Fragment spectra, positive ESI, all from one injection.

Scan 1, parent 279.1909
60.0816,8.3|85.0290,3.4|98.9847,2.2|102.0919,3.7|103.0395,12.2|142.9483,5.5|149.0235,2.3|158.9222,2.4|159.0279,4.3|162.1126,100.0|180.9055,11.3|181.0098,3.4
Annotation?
Ion formula probably C12H27N2O5+. This ion alone may not settle the call. (p = 0.78). Observed at 0.4 min.
Assigned peaks: 162.1126 C7H16NO3+ (C5H11NO2 lost) | 103.0395 C4H7O3+ (C8H20N2O2 lost) | 60.0816 C3H10N+

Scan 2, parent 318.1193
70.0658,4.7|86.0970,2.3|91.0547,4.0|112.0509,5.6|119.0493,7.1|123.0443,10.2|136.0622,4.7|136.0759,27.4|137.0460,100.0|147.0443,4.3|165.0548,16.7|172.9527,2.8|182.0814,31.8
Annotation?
Ranked ion formulas (unconfirmed): C14H16N5O4+ 0.42. Small ions: 112.0509 C4H6N3O+. Observed at 0.4 min.

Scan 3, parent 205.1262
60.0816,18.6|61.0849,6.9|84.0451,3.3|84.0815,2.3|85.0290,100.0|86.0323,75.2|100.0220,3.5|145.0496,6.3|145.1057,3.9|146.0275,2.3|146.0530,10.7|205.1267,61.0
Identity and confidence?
Ion formula C9H18NO4+; adduct and structure open. Class: Carboxylic acids and derivatives. The selected precursor is its M+1 isotope peak. (p = 0.98). Observed at 0.4 min.

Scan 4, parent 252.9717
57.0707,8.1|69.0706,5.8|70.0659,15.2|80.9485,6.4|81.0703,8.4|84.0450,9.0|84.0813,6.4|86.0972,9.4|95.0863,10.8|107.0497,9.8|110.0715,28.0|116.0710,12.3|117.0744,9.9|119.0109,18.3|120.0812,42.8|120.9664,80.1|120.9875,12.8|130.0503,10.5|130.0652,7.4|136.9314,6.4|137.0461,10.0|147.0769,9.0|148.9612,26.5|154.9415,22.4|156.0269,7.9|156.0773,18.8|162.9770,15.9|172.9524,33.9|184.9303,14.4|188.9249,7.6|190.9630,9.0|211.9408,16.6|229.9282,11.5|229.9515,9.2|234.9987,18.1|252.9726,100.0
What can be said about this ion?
Unassigned. Observed at 0.4 min.

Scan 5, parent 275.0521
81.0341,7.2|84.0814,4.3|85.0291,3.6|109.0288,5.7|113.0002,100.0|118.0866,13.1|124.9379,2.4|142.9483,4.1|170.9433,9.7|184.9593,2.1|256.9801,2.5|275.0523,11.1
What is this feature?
Tentatively COP(=O)(O)OC1C(O)C(O)C(O)C(O)C1O (C7H15O9P, [M+H]+). (p = 0.67). Observed at 0.4 min.
Assigned peaks: 275.0523 C7H16O9P+ (precursor) | 113.0002 CH6O4P+ (C6H10O5 lost) | 109.0288 C6H5O2+ (CH11O7P lost) | 81.0341 C5H5O+ (C2H11O8P lost)
Candidates for C7H15O9P [M+H]+, with the chance of each: COP(=O)(O)OC1C(O)C(O)C(O)C(O)C1O (67%) | other (33%)

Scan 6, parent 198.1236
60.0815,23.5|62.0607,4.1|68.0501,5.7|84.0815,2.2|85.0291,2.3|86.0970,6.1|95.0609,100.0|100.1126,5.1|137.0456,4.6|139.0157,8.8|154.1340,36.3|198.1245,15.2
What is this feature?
Tentatively Hercynine, C[N+](C)(C)C(Cc1cnc[nH]1)C(=O)[O-] (C9H15N3O2, [M+H]+). Class: Carboxylic acids and derivatives. (p = 0.70). Observed at 0.4 min.
Assigned peaks: 198.1245 C9H16N3O2+ (precursor) | 154.1340 C8H16N3+ (CO2 lost) | 100.1126 C6H14N+ (C3H2N2O2 lost) | 95.0609 C5H7N2+ (C4H9NO2 lost) | 86.0970 C5H12N+ (C4H4N2O2 lost) | 68.0501 C4H6N+ (C5H10N2O2 lost) | 62.0607 C2H8NO+ (C7H8N2O lost) | 60.0815 C3H10N+ (C6H6N2O2 lost)
Candidates for C9H15N3O2 [M+H]+, with the chance of each: Hercynine, C[N+](C)(C)C(Cc1cnc[nH]1)C(=O)[O-] (70%) | other (30%)

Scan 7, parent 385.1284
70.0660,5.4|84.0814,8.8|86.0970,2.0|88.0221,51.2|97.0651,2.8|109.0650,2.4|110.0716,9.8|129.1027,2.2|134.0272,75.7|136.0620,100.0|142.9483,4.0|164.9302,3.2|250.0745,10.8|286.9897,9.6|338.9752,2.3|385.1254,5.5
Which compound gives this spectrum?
[M+H]+ of C14H20N6O5S, probably S-adenosylhomocysteine, Nc1ncnc2c1ncn2C1OC(CSCCC(N)C(=O)O)C(O)C1O. Class: 5'-deoxyribonucleosides. (p = 0.89). Observed at 0.4 min.
Assigned peaks: 136.0620 C5H6N5+ protonated adenine | 134.0272 C4H8NO2S+ | 110.0716 C5H8N3+ | 88.0221 C3H6NS+ | 84.0814 C5H10N+ | 70.0660 C4H8N+
Candidates for C14H20N6O5S [M+H]+, with the chance of each: S-adenosylhomocysteine, Nc1ncnc2c1ncn2C1OC(CSCCC(N)C(=O)O)C(O)C1O (89%) | other (11%)

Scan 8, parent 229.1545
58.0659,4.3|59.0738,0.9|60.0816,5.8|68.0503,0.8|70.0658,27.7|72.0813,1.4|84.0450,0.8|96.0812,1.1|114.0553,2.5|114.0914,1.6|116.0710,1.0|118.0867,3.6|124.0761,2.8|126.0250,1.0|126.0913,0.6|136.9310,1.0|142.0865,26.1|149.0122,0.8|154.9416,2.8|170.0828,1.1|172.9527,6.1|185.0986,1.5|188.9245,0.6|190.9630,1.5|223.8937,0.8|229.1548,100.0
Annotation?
Tentatively Tmap, CC(C(=O)N1CCCC1C(=O)[O-])[N+](C)(C)C (C11H21N2O3, [M]+). Class: Carboxylic acids and derivatives. (p = 0.68). Observed at 0.4 min.
Assigned peaks: 229.1548 C11H21N2O3+ (precursor) | 142.0865 C7H12NO2+ (C4H9NO lost) | 124.0761 C7H10NO+ (C4H11NO2 lost) | 118.0867 C5H12NO2+ (C6H9NO lost) | 114.0914 C6H12NO+ (C5H9NO2 lost) | 114.0553 C5H8NO2+ (C6H13NO lost) | 72.0813 C4H10N+ (C7H11NO3 lost) | 70.0658 C4H8N+ (C7H13NO3 lost) | 60.0816 C3H10N+ (C8H11NO3 lost) | 58.0659 C3H8N+ (C8H13NO3 lost)
Candidates for C11H20N2O3 [M]+, with the chance of each: Tmap, CC(C(=O)N1CCCC1C(=O)[O-])[N+](C)(C)C (68%) | other (32%)

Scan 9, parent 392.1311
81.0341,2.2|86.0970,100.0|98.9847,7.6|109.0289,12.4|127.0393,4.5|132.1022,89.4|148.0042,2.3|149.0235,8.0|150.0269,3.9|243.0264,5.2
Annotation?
Ranked ion formulas (unconfirmed): C17H23NNaO8+ 0.12; C14H27KNO9+ 0.08. Small ions: 109.0289 C6H5O2+, 86.0970 C5H12N+. Commonly read as 86.0970 (leucine or isoleucine immonium), though other structures fit. Observed at 0.4 min.

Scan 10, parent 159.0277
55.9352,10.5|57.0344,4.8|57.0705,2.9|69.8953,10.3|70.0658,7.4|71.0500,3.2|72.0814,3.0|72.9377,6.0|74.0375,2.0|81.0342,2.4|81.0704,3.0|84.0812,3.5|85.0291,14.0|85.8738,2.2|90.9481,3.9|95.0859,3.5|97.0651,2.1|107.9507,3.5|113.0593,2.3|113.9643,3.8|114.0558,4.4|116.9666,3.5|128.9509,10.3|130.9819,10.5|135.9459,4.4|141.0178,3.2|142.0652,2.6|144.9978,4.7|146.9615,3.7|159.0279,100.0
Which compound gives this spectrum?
Likely inorganic or metal-containing ion. This scan alone may not settle the call. (p = 0.78). Observed at 0.5 min.

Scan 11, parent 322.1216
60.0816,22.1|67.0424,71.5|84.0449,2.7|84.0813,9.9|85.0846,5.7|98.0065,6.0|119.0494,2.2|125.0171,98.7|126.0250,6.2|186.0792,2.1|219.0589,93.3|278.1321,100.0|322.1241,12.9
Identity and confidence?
Ranked ion formulas (unconfirmed): C15H20N3O3S+ 0.77. If right, neutral C15H19N3O3S, [M+H]+. Under C15H20N3O3S+: peaks explained: 278.1321 C14H20N3OS+, 219.0589 C11H11N2OS+, 125.0171 C5H5N2S+, 98.0065 C4H4NS+, 84.0813 C5H10N+, 60.0816 C3H10N+. Observed at 0.5 min.

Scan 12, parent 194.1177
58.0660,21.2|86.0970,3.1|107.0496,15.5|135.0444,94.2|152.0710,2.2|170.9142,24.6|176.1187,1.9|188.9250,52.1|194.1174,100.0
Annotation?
Tentatively (4-carboxyphenyl)methyl-trimethylazanium, C[N+](C)(C)Cc1ccc(C(=O)O)cc1 or a related isomer (C11H16NO2, [M]+). (p = 0.51). Observed at 0.5 min.
Assigned peaks: 194.1174 C11H16NO2+ (precursor) | 135.0444 C8H7O2+ (C3H9N lost) | 107.0496 C7H7O+ (C4H9NO lost) | 58.0660 C3H8N+ (C8H8O2 lost)
Candidates for C11H16NO2 [M]+, with the chance of each: (4-carboxyphenyl)methyl-trimethylazanium, C[N+](C)(C)Cc1ccc(C(=O)O)cc1 (46%) | (3-carboxyphenyl)methyl-trimethylazanium, C[N+](C)(C)Cc1cccc(C(=O)O)c1 (3%) | other (51%)

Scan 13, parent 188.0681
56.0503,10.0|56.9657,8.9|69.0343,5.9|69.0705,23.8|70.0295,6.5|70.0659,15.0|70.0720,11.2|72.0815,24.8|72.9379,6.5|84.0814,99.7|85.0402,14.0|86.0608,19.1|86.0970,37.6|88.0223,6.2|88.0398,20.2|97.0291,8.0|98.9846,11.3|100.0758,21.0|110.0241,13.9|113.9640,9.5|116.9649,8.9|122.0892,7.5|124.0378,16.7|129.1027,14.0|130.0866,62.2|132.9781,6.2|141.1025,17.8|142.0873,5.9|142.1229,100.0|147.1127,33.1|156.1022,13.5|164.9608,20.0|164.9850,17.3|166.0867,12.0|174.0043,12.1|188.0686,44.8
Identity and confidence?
Ion formula probably C9H11NNaO2+. This ion alone may not settle the call. Observed at 0.5 min.

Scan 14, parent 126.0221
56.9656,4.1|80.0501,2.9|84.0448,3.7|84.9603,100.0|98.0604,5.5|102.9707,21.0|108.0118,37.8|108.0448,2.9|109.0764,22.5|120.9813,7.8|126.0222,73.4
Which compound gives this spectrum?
Best structure, with high confidence: Taurine, NCCS(=O)(=O)O (C2H7NO3S, [M+H]+). Some main peaks are unassigned, so the spectrum may be mixed. Observed at 0.5 min.

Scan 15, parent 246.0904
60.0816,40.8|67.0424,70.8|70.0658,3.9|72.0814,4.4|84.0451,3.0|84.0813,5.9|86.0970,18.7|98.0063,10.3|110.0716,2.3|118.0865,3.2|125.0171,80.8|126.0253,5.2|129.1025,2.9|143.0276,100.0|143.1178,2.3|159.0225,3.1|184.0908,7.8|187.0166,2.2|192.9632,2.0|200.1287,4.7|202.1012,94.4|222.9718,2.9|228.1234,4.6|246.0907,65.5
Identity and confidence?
Tentatively C[N+](C)(C)C(Cc1cnc(SO)[nH]1)C(=O)O or a related isomer (C9H16N3O3S, [M]+). Class: Carboxylic acids and derivatives. (p = 0.51). Observed at 0.5 min.
Assigned peaks: 246.0907 C9H16N3O3S+ (precursor) | 202.1012 C8H16N3OS+ (CO2 lost) | 184.0908 C8H14N3S+ (CH2O3 lost) | 143.0276 C5H7N2OS+ (C4H9NO2 lost) | 125.0171 C5H5N2S+ (C4H11NO3 lost) | 98.0063 C4H4NS+ (C5H12N2O3 lost) | 86.0970 C5H12N+ (C4H4N2O3S lost) | 84.0813 C5H10N+ (C4H6N2O3S lost) | 72.0814 C4H10N+ (C5H6N2O3S lost) | 60.0816 C3H10N+ (C6H6N2O3S lost)
Candidates, with the chance of each: C[N+](C)(C)C(C(=O)[O-])C(O)c1c[nH]c(=S)[nH]1 as [M+H]+ (27%) | C[N+](C)(C)C(Cc1cnc(SO)[nH]1)C(=O)O as [M]+ (21%) | other (52%)

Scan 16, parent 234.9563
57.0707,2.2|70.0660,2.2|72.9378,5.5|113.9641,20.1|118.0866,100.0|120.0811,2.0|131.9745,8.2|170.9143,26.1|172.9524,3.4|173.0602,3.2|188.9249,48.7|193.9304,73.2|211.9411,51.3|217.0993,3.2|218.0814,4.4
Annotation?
Likely inorganic or metal-containing ion. (p = 0.80). Observed at 0.6 min.

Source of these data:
Source: Mus musculus
Mass spectrometer: Q Exactive Plus
Sample: treatment: influenza A virus infection; material: lung tissue; method: C8 reverse phase, positive polarity, ddMS2, Q Exactive Plus; extract: methanol-water then dichloromethane-methanol; health: influenza; latitude and longitude as deposited: 35.19 N, 97.44 W
Project: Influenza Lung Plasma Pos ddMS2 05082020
